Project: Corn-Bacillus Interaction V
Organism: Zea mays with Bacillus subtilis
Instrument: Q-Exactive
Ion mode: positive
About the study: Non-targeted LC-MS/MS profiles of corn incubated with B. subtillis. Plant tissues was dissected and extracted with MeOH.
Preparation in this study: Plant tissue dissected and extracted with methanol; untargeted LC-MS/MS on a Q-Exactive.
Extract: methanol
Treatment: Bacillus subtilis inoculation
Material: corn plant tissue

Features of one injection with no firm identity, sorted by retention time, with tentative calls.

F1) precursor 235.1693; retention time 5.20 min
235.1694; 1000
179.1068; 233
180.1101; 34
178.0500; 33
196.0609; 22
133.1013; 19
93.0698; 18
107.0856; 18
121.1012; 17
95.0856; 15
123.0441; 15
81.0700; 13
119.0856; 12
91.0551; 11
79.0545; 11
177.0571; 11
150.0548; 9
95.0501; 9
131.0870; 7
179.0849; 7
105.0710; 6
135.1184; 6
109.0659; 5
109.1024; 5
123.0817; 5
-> Likely formula C15H22O2 ([M+H]+, ion C15H23O2+). Estimated probability 0.81.
Peak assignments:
- 79.0545 = C6H7+
- 81.0700 = C6H9+
- 91.0551 = C7H7+
- 93.0698 = C7H9+
- 95.0856 = C7H11+
- 107.0856 = C8H11+
- 119.0856 = C9H11+
- 121.1012 = C9H13+
- 123.0441 = C7H7O2+
- 133.1013 = C10H13+
- 179.1068 = C11H15O2+ (loss of C4H8)
- 235.1694 = C15H23O2+ (precursor)

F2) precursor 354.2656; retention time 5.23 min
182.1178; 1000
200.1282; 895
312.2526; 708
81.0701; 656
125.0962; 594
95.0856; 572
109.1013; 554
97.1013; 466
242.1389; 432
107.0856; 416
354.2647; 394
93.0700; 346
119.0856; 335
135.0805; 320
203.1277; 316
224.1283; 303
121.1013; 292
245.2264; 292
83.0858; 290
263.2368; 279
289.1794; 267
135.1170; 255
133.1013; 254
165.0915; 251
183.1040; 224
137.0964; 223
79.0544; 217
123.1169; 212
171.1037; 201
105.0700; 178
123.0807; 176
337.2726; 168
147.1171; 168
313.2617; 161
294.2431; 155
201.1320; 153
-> Best ion formula, uncertain: C20H36NO4+. Estimated probability 0.79.
Peak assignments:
- 79.0544 = C6H7+
- 81.0701 = C6H9+
- 83.0858 = C6H11+
- 93.0700 = C7H9+
- 95.0856 = C7H11+
- 97.1013 = C7H13+
- 105.0700 = C8H9+
- 107.0856 = C8H11+
- 109.1013 = C8H13+
- 119.0856 = C9H11+
- 121.1013 = C9H13+
- 123.0807 = C8H11O+
- 123.1169 = C9H15+
- 125.0962 = C8H13O+
- 133.1013 = C10H13+
- 135.0805 = C9H11O+
- 135.1170 = C10H15+
- 137.0964 = C9H13O+
- 147.1171 = C11H15+
- 165.0915 = C10H13O2+
- 171.1037 = C12H13N+•
- 182.1178 = C10H16NO2+
- 183.1040 = C13H13N+•
- 200.1282 = C10H18NO3+
- 203.1277 = C10H19O4+
- 224.1283 = C12H18NO3+
- 242.1389 = C12H20NO4+
- 245.2264 = C18H29+
- 263.2368 = C18H31O+ (loss of C2H5NO3)
- 294.2431 = C18H32NO2+ (loss of C2H4O2)
- 312.2526 = C18H34NO3+ (loss of C2H2O)
- 354.2647 = C20H36NO4+ (precursor)

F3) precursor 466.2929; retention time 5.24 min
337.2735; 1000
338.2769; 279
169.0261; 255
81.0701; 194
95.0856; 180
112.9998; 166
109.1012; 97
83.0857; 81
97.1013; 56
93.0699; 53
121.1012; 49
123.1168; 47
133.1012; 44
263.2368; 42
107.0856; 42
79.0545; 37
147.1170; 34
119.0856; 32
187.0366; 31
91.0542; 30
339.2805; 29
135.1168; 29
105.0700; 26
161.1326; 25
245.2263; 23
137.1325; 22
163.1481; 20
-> [M+NH4]+ of C22H41O7P; a weak lead is CCCCCC=CCC=CCCCCCCCC(=O)OCC(O)COP(=O)(O)OC or something close to it. Estimated probability 0.52.
Peak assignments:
- 81.0701 = C6H9+
- 83.0857 = C6H11+
- 93.0699 = C7H9+
- 95.0856 = C7H11+
- 97.1013 = C7H13+
- 107.0856 = C8H11+
- 109.1012 = C8H13+
- 112.9998 = CH6O4P+
- 121.1012 = C9H13+
- 123.1168 = C9H15+
- 133.1012 = C10H13+
- 169.0261 = C4H10O5P+
- 263.2368 = C18H31O+
- 337.2735 = C21H37O3+
Structure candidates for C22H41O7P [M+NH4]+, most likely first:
- CCCCCC=CCC=CCCCCCCCC(=O)OCC(O)COP(=O)(O)OC, p=52%
- CCCCCC=CCC=CCCCCCCCC(=O)OC(CO)COP(=O)(O)OC (in silico), p=4%
- none of these, p=44%

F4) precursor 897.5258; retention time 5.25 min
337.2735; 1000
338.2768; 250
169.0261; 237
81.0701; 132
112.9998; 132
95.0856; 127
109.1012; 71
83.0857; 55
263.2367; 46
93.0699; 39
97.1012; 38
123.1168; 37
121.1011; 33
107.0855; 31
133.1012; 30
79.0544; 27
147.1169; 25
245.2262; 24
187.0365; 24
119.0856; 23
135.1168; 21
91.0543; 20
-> Likely formula C22H41O7P ([2M+H]+, ion C44H83O14P2+). Another ion of the same compound would help confirm this. Estimated probability 0.83.
Peak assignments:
- 81.0701 = C6H9+
- 83.0857 = C6H11+
- 95.0856 = C7H11+
- 109.1012 = C8H13+
- 112.9998 = CH6O4P+
- 169.0261 = C4H10O5P+
- 263.2367 = C18H31O+
- 337.2735 = C21H37O3+

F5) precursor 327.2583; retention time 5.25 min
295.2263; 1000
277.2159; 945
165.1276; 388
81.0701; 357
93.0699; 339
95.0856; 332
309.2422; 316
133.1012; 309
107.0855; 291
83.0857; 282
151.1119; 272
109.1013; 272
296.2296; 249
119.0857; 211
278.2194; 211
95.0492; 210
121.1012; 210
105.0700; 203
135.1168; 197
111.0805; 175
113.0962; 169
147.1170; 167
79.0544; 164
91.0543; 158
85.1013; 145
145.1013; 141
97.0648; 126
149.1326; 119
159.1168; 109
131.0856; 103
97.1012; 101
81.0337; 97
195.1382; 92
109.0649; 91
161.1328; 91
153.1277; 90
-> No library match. Formula: undetermined. By mass alone: 149.1326 C11H17+, 121.1012 C9H13+, 119.0857 C9H11+, 109.1013 C8H13+, 107.0855 C8H11+, 105.0700 C8H9+, 97.1012 C7H13+, 95.0856 C7H11+, 93.0699 C7H9+, 91.0543 C7H7+, 85.1013 C6H13+, 83.0857 C6H11+, 81.0701 C6H9+, 81.0337 C5H5O+, 79.0544 C6H7+. Possible markers: 91.0543 (benzyl or tropylium).

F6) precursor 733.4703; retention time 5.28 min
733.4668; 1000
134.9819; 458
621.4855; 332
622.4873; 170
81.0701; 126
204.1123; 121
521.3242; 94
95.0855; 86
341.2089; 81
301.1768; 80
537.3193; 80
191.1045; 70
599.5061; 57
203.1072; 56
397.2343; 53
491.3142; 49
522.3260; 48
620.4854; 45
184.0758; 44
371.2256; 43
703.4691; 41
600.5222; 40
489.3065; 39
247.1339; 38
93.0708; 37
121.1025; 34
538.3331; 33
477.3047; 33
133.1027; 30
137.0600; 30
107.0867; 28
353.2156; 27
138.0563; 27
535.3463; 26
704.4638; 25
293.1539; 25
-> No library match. Formula: undetermined. By mass alone: 95.0855 C7H11+, 93.0708 C7H9+, 81.0701 C6H9+.

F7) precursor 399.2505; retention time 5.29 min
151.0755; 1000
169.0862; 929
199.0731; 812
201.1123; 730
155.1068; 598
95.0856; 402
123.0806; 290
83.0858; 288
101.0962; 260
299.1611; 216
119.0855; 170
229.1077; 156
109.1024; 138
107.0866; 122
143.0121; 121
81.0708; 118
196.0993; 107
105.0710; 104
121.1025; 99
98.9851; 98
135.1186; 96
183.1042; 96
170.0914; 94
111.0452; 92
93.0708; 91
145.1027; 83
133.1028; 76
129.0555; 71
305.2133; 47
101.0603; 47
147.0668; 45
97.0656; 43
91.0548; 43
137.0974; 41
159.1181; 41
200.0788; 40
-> Tentatively Tri(butoxyethyl)phosphate, CCCCOCCOP(=O)(OCCOCCCC)OCCOCCCC (C18H39O7P, [M+H]+). Class: Organic phosphoric acids and derivatives. A better scan would help confirm this. Estimated probability 0.54.
Peak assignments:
- 81.0708 = C6H9+
- 83.0858 = C6H11+
- 91.0548 = C7H7+
- 93.0708 = C7H9+
- 95.0856 = C7H11+
- 97.0656 = C6H9O+
- 98.9851 = H4O4P+
- 101.0603 = C5H9O2+
- 101.0962 = C6H13O+
- 119.0855 = C9H11+
- 123.0806 = C8H11O+
- 129.0555 = C6H9O3+
- 151.0755 = C9H11O2+
- 155.1068 = C9H15O2+
- 169.0862 = C9H13O3+
- 199.0731 = C6H16O5P+
- 201.1123 = C10H17O4+
- 299.1611 = C12H28O6P+
Structure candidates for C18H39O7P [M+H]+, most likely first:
- Tri(butoxyethyl)phosphate, CCCCOCCOP(=O)(OCCOCCCC)OCCOCCCC, p=54%
- tris(3-hydroxyhexyl) phosphate, CCCC(O)CCOP(=O)(OCCC(O)CCC)OCCC(O)CCC, p=3%
- tris[1-(2-methylpropoxy)ethyl] phosphate, CC(C)COC(C)OP(=O)(OC(C)OCC(C)C)OC(C)OCC(C)C, p=3%
- none of these, p=40%

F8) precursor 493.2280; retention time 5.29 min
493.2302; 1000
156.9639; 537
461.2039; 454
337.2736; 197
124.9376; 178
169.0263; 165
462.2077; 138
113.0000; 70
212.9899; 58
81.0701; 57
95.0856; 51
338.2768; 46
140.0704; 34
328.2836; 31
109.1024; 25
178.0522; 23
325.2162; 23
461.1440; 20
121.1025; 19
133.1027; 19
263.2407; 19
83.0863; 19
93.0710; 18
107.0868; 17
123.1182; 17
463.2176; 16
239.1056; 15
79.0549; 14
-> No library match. Formula: undetermined. Neutral losses: CH4O to 461.2039. By mass alone: 95.0856 C7H11+, 81.0701 C6H9+.

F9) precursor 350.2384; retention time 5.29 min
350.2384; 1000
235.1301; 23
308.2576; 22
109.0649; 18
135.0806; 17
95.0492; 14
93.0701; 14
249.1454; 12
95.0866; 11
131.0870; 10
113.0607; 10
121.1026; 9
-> Best ion formula, uncertain: C19H34NaO4+. The selected precursor is its M+1 isotope peak. Estimated probability 0.55.

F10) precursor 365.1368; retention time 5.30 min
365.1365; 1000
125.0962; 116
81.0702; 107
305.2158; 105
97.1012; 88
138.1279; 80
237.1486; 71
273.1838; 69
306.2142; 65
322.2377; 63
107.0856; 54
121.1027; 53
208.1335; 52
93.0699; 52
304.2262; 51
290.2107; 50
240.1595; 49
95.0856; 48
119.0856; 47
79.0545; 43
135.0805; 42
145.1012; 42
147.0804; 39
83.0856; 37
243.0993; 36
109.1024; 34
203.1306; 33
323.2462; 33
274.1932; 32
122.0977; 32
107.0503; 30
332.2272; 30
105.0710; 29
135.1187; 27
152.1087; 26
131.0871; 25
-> The ion is C20H22NaO5+. Another ion of the same compound would help confirm this.

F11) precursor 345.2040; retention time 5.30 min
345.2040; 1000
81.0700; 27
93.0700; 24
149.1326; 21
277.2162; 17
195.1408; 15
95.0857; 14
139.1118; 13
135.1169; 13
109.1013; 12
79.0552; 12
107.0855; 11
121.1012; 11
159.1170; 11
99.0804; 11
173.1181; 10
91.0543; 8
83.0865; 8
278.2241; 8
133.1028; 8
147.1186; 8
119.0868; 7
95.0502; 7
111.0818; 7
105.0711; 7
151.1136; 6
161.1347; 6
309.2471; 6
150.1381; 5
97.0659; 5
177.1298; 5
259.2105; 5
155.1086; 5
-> Best ion formula, uncertain: C19H30NaO4+. Estimated probability 0.63.
Peak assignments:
- 79.0552 = C6H7+
- 81.0700 = C6H9+
- 83.0865 = C6H11+
- 91.0543 = C7H7+
- 93.0700 = C7H9+
- 95.0857 = C7H11+
- 99.0804 = C6H11O+
- 107.0855 = C8H11+
- 109.1013 = C8H13+
- 121.1012 = C9H13+
- 135.1169 = C10H15+
- 139.1118 = C9H15O+
- 149.1326 = C11H17+
- 159.1170 = C12H15+
- 173.1181 = C9H17O3+
- 277.2162 = C18H29O2+ (loss of CHNaO2)
- 278.2241 = C18H30O2+•
- 345.2040 = C19H30NaO4+ (precursor)

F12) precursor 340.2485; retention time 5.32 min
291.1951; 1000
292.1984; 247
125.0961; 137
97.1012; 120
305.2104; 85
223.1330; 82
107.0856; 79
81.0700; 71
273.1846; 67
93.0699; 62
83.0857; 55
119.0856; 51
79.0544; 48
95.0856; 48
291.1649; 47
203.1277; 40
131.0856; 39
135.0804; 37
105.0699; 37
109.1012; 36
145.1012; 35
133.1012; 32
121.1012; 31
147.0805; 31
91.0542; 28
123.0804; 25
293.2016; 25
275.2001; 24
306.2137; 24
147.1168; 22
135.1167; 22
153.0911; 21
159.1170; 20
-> Tentatively the lipid FA 18:4;O2 methyl ester (C19H30O4, [M+NH4]+). Estimated probability 0.56.
Peak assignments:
- 79.0544 = C6H7+
- 81.0700 = C6H9+
- 83.0857 = C6H11+
- 93.0699 = C7H9+
- 95.0856 = C7H11+
- 97.1012 = C7H13+
- 107.0856 = C8H11+
- 119.0856 = C9H11+
- 125.0961 = C8H13O+
- 203.1277 = C10H19O4+
- 223.1330 = C13H19O3+
- 273.1846 = C18H25O2+ (loss of CH9NO2)
- 291.1951 = C18H27O3+ (loss of CH7NO)
- 305.2104 = C19H29O3+ (loss of H2O + NH3)

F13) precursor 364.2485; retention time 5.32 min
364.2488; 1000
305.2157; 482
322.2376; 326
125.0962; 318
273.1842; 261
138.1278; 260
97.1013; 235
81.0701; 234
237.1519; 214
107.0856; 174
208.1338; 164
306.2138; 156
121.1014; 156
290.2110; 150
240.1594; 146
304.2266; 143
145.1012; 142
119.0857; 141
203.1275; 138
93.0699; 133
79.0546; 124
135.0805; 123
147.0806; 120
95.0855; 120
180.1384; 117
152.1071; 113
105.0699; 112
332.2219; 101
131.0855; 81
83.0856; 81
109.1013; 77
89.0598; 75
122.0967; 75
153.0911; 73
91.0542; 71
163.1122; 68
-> The ion is C21H34NO4+. Estimated probability 0.96.
Peak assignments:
- 79.0546 = C6H7+
- 81.0701 = C6H9+
- 83.0856 = C6H11+
- 91.0542 = C7H7+
- 93.0699 = C7H9+
- 95.0855 = C7H11+
- 97.1013 = C7H13+
- 105.0699 = C8H9+
- 107.0856 = C8H11+
- 109.1013 = C8H13+
- 119.0857 = C9H11+
- 121.1014 = C9H13+
- 122.0967 = C8H12N+
- 125.0962 = C8H13O+
- 131.0855 = C10H11+
- 135.0805 = C9H11O+
- 138.1278 = C9H16N+
- 145.1012 = C11H13+
- 147.0806 = C10H11O+
- 152.1071 = C9H14NO+
- 153.0911 = C9H13O2+
- 163.1122 = C11H15O+
- 180.1384 = C11H18NO+
- 203.1275 = C10H19O4+
- 208.1338 = C12H18NO2+
- 240.1594 = C13H22NO3+
- 273.1842 = C18H25O2+ (loss of C3H9NO2)
- 290.2110 = C18H28NO2+ (loss of C3H6O2)
- 304.2266 = C19H30NO2+ (loss of C2H4O2)
- 322.2376 = C19H32NO3+ (loss of C2H2O)
- 332.2219 = C20H30NO3+ (loss of CH4O)
- 364.2488 = C21H34NO4+ (precursor)

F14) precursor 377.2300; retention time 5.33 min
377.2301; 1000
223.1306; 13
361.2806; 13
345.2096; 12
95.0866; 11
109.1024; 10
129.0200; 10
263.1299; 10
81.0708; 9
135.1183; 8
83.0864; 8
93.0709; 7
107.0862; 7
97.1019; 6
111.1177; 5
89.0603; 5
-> Likely formula C20H34O5 ([M+Na]+, ion C20H34NaO5+). Estimated probability 0.84.
Peak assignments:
- 81.0708 = C6H9+
- 83.0864 = C6H11+
- 93.0709 = C7H9+
- 95.0866 = C7H11+
- 97.1019 = C7H13+
- 107.0862 = C8H11+
- 111.1177 = C8H15+
- 223.1306 = C11H20NaO3+
- 377.2301 = C20H34NaO5+ (precursor)

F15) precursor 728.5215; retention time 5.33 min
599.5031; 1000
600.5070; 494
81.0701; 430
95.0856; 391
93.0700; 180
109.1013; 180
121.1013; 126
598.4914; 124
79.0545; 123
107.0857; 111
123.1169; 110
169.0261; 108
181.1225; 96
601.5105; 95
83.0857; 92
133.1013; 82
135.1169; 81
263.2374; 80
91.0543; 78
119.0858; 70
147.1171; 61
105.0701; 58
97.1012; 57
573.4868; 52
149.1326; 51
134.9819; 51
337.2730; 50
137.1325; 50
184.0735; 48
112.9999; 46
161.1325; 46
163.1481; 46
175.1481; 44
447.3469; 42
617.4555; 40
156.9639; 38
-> Likely CCCCCC=CCC=CCCCCCCCC(=O)OCC(COP(=O)(O)OC)OC(=O)CCCCCCCC=CCC=CCCCCC or a close isomer (C40H71O8P, [M+NH4]+). Estimated probability 0.72.
Peak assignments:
- 79.0545 = C6H7+
- 81.0701 = C6H9+
- 83.0857 = C6H11+
- 91.0543 = C7H7+
- 93.0700 = C7H9+
- 95.0856 = C7H11+
- 97.1012 = C7H13+
- 105.0701 = C8H9+
- 107.0857 = C8H11+
- 109.1013 = C8H13+
- 112.9999 = CH6O4P+
- 119.0858 = C9H11+
- 121.1013 = C9H13+
- 123.1169 = C9H15+
- 133.1013 = C10H13+
- 135.1169 = C10H15+
- 137.1325 = C10H17+
- 147.1171 = C11H15+
- 149.1326 = C11H17+
- 161.1325 = C12H17+
- 163.1481 = C12H19+
- 169.0261 = C4H10O5P+
- 175.1481 = C13H19+
- 181.1225 = C11H17O2+
- 184.0735 = C5H15NO4P+
- 263.2374 = C18H31O+
- 337.2730 = C21H37O3+
- 447.3469 = C28H47O4+
- 573.4868 = C37H65O4+
- 599.5031 = C39H67O4+
Structure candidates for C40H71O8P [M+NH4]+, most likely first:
- CCCCCC=CCC=CCCCCCCCC(=O)OCC(COP(=O)(O)OC)OC(=O)CCCCCCCC=CCC=CCCCCC, p=72%
- CCC=CCC=CCC=CCCCCCCCCCC(=O)OC(COC(=O)CCCCCCCC=CCCCCCC)COP(=O)(O)OC, p=3%
- none of these, p=25%

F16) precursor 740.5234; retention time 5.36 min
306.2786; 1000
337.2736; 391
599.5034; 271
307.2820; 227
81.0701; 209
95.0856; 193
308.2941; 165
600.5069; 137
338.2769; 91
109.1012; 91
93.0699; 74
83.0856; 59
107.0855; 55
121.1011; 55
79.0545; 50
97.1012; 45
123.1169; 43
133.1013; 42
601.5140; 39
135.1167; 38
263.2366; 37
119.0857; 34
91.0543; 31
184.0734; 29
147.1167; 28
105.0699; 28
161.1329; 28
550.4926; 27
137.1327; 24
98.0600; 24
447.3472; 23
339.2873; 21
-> Likely formula C41H74NO8P ([M+H]+, ion C41H75NO8P+). Class: Glycerophospholipids. Estimated probability 0.97.
Peak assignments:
- 79.0545 = C6H7+
- 81.0701 = C6H9+
- 83.0856 = C6H11+
- 93.0699 = C7H9+
- 95.0856 = C7H11+
- 97.1012 = C7H13+
- 107.0855 = C8H11+
- 109.1012 = C8H13+
- 121.1011 = C9H13+
- 123.1169 = C9H15+
- 133.1013 = C10H13+
- 306.2786 = C20H36NO+
- 308.2941 = C20H38NO+
- 337.2736 = C21H37O3+
- 599.5034 = C39H67O4+
Structure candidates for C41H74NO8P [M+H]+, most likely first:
- LNAPE 18:2/N-18:2, CCCCCC=CCC=CCCCCCCCC(=O)NCCOP(=O)(O)OCC(O)COC(=O)CCCCCCCC=CCC=CCCCCC, p=30%
- none of these, p=70%
